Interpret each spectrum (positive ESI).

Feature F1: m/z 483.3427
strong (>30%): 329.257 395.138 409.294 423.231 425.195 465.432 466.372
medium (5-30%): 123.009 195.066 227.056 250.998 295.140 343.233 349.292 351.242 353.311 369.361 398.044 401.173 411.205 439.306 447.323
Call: The ion is C29H48NaO4+. This scan alone may not settle the call. Observed at 89.2 min.

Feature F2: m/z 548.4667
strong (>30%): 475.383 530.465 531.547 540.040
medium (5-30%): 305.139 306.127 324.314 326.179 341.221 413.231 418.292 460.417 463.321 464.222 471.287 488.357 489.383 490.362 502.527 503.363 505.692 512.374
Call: Best ion formula, uncertain: C34H62NO4+. This scan alone may not settle the call. Much of the strong signal is not assigned to this ion. Observed at 89.5 min.

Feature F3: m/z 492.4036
strong (>30%): 447.383 [C29H51O3+ (loss of CH3NO)]
medium (5-30%): 270.187 407.054 432.316 446.451 448.256 474.439 475.475 484.336
weak (<5%): 295.316 310.232 322.240 324.397 325.297 342.217 386.176 407.658 410.081 435.260
Call: Best ion formula, uncertain: C30H54NO4+. Estimated probability 0.61. Observed at 89.6 min.

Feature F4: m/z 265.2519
strong (>30%): 222.976 223.978 265.251 [C18H33O+ precursor]
medium (5-30%): 95.086 [C7H11+] 97.101 [C7H13+] 109.101 [C8H13+] 111.080 [C7H11O+] 111.117 [C8H15+] 121.101 [C9H13+] 123.117 [C9H15+] 135.117 [C10H15+] 149.132 [C11H17+] 224.978 247.242 [C18H31+ (loss of H2O)]
weak (<5%): 97.065 [C6H9O+] 107.086 [C8H11+] 125.096 [C8H13O+] 137.132 [C10H17+] 139.112 [C9H15O+] 151.148 [C11H19+] 163.148 [C12H19+] 177.163 [C13H21+ (loss of C5H12O)]
Call: The ion is C18H33O+. Class: Fatty Acyls. Estimated probability 1.00. Observed at 90.1 min.

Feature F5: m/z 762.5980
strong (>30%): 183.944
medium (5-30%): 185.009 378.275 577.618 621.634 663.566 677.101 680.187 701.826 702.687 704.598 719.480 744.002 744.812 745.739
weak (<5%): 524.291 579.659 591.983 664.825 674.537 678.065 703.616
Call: C42H85NO8P+; most likely C42H85NO8P as [M]+. No structure assigned. Much of the strong signal is not assigned to this ion. Observed at 90.1 min.

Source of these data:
Organism: Mus musculus
Mass spectrometer: LTQ Orbitrap Velos
Sample: strain: C57BL/6J; method: LC-MS/MS lipidomics, positive mode, C18 150 mm; treatment: mock (PBS); material: brain cortex; time: 2 days; extract: MPLEx chloroform/methanol, lipid phase
Project: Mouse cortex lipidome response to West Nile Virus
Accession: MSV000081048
